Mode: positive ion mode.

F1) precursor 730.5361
131.0868 3
184.0733 4
284.2971 3
311.2372 4 C22H31O+
385.2715 50 C25H37O3+
387.2966 3
550.5558 11
568.5632 13
589.5123 7
589.5446 4
695.5002 7 C47H67O4+ (H2O + NH3 lost)
713.5165 15 C47H69O5+ (NH3 lost)
730.5368 100 C47H72NO5+ (precursor)
Interpretation: Tentative composition C47H72NO5+. This scan alone may not settle the call. (p = 0.72). It comes off at 418 s.

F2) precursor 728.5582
294.3173 2 C20H40N+
307.3009 2 C21H39O+
337.2747 44 C21H37O3+
339.2903 3 C21H39O3+
365.3034 3 C23H41O3+
392.2929 24
460.2824 3 C23H43NO6P+
587.5439 15 C39H71O3+ (C2H8NO4P lost)
710.5508 2 C41H77NO6P+ (H2O lost)
728.5595 100 C41H79NO7P+ (precursor)
Interpretation: Tentatively the lipid PE O-36:3 (C41H78NO7P, [M+H]+). (p = 0.52). It comes off at 440 s.

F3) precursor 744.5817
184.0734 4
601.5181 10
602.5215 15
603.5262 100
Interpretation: Tentative composition C42H81NO7P+. The selected precursor is its M+2 isotope peak. (p = 0.68). It comes off at 396 s.

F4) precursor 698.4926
119.0865 14 C9H11+
547.3979 4 C33H55O6+ (C9H13NO lost)
681.4704 100 C42H65O7+ (NH3 lost)
698.5029 42 C42H68NO7+ (precursor)
Interpretation: Tentative composition C42H68NO7+. (p = 0.58). It comes off at 365 s.
Candidates for C42H64O7 [M+NH4]+, with the chance of each: CCCCCCCCCCCCCCCCCC(=O)OCC(O)C1OC(c2ccc(C)c(C)c2)OC2COC(c3ccc(C)c(C)c3)OC21: 0.14; other: 0.86

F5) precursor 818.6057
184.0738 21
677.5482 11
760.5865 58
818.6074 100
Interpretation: Tentative composition C48H85NO7P+. It comes off at 399 s.

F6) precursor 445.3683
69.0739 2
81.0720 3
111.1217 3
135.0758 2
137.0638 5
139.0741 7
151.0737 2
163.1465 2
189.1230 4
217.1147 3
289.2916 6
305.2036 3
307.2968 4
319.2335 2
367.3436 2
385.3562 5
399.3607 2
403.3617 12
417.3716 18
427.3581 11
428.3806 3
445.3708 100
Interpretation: Tentative composition C29H49O3+. It comes off at 448 s.

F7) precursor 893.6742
184.0730 11 C5H15NO4P+
810.6014 100 C46H85NO8P+ (C5H9N lost)
835.6036 31 C48H86NO8P+•
Interpretation: Tentative composition C51H94N2O8P+. It comes off at 417 s.

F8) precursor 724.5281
203.1789 4 C15H23+
266.2845 4 C18H36N+
269.2274 3 C20H29+
279.2686 4 C19H35O+
361.2747 78 C23H37O3+
364.2619 53
484.2827 8 C25H43NO6P+
583.5092 30 C39H67O3+ (C2H8NO4P lost)
706.5184 5 C41H73NO6P+ (H2O lost)
724.5269 100 C41H75NO7P+ (precursor)
Interpretation: Tentatively the lipid PE O-36:5 (C41H74NO7P, [M+H]+). (p = 0.59). It comes off at 398 s.

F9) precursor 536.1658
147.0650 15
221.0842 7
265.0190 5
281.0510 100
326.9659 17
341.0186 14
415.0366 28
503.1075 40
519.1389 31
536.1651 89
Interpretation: Reads as siloxane background ion. (p = 0.95). It comes off at 410 s.

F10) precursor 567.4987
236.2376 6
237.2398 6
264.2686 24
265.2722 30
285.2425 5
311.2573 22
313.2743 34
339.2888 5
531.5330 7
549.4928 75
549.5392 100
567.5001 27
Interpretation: Ion formula C35H67O5+; adduct and structure open. This scan alone may not settle the call. It comes off at 448 s.

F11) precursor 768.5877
184.0742 13 C5H15NO4P+
627.5338 100 C41H71O4+ (C3H12NO3P lost)
Interpretation: Likely formula C44H82NO7P ([M+H]+, ion C44H83NO7P+). (p = 0.74). It comes off at 401 s.

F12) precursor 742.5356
164.0062 2
184.0729 6 C5H15NO4P+
469.3106 1 C26H46O5P+
469.3551 5
551.4994 4
579.5403 5 C40H69NO+•
601.5177 33 C39H69O4+ (C2H8NO4P lost)
627.5411 5
699.4748 3
699.4943 2 C39H72O8P+ (C2H5N lost)
699.5228 2
707.5795 4
725.5299 2
742.5361 100 C41H77NO8P+ (precursor)
Interpretation: Tentative composition C41H77NO8P+. (p = 0.77). It comes off at 441 s.

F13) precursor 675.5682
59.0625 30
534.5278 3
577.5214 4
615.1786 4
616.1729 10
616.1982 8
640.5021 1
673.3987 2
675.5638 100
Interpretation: Tentative composition C41H75N2O5+. Another ion of the same compound would help confirm this. It comes off at 439 s.

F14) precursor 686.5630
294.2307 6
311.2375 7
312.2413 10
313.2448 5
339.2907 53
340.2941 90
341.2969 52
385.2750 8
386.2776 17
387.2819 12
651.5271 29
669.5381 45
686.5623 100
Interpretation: Tentative composition C43H74NO5+. The selected precursor is its M+2 isotope peak. It comes off at 451 s.

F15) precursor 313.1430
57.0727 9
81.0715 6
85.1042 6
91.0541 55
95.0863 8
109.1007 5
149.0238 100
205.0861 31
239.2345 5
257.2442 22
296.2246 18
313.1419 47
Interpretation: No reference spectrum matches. Ranked ion formulas (unconfirmed): C19H21O4+, score 0.80. Top candidate: [M+H]+ of C19H20O4. If C19H21O4+: fragment formulas: 205.0861 C12H13O3+, 149.0238 C8H5O3+, 109.1007 C8H13+, 95.0863 C7H11+, 91.0541 C7H7+. It comes off at 438 s.

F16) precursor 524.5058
236.2361 6 C16H30N+
238.2541 5 C16H32N+
250.2523 68 C17H32N+
268.2617 7
488.4878 9
506.4911 100 C33H64NO2+ (H2O lost)
524.5062 17 C33H66NO3+ (precursor)
Interpretation: Tentatively the lipid Cer 33:1;O2 (C33H65NO3, [M+H]+). (p = 0.52). It comes off at 392 s.

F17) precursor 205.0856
65.0443 6
118.0674 8
121.0282 20 C7H5O2+ (C5H8O lost)
142.0638 8
144.0825 6
146.0685 16
149.0244 100 C8H5O3+ (C4H8 lost)
188.0684 7
188.0807 7
205.0823 5
Interpretation: [M+H-H2O]+ of C12H14O4; probably Monobutyl phthalate, CCCCOC(=O)c1ccccc1C(=O)O or a near isomer. (p = 0.76). It comes off at 400 s.
Candidates for C12H14O4 [M+H-H2O]+, with the chance of each: Monobutyl phthalate, CCCCOC(=O)c1ccccc1C(=O)O: 0.36; other: 0.64

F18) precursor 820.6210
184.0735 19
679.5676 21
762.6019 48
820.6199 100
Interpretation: Tentative composition C48H87NO7P+. It comes off at 431 s.

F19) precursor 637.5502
335.2560 3
336.2606 8
337.2696 19 C16H37N2O5+
338.2758 27
339.2812 29 C23H35N2+
340.2885 24 C23H36N2+•
341.2935 12 C23H37N2+
342.2978 5
600.5063 5
602.5107 76 C38H68NO4+ (H2O + NH3 lost)
620.5201 72
637.5484 100 C38H73N2O5+ (precursor)
Interpretation: Tentative composition C38H73N2O5+. (p = 0.59). It comes off at 438 s.
Candidates for C38H69NO5 [M+NH4]+, with the chance of each: CCCCCC=CCC=CCCCCCCCC(=O)OC(CO)COC(=O)CCCCCCCC=CCCCCCCCN (in silico): 0.07; CCCCCC=CCC=CCCCCCCCC(=O)OC(CCCCCCCCC)CCCCCCCC(=O)NCC(=O)O: 0.06; other: 0.87

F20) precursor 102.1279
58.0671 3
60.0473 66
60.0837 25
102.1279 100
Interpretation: Tentative composition C6H16N+. It comes off at 437 s.

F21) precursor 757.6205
184.0731 33 C5H15NO4P+
552.5070 2
574.4909 3
602.5205 3
614.5209 2
615.5275 2
616.5280 8
698.4772 7
739.6127 1 C43H84N2O5P+ (H2O lost)
757.6097 100
Interpretation: Likely the lipid SM 38:2;O2 (C43H85N2O6P, [M+H]+). (p = 0.79). It comes off at 398 s.

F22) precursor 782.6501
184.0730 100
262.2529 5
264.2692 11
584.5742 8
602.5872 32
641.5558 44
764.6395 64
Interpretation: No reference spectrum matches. No confident formula. Neutral losses: H2O to 764.6395, C6H12O6 to 602.5872. It comes off at 446 s.

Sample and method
Study design: Untargeted lipidomics compares hepatic lipid profiles of wild type and knockout mice fed a high fat diet for 10 weeks. Each sample pooled liver tissue from three mice of the same group.
Method: QTOF positive mode
Run type: pooled QC
Project: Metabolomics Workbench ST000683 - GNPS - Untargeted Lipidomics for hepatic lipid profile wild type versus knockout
Keywords: Metabolomics Workbench, ST000683, MS analysis
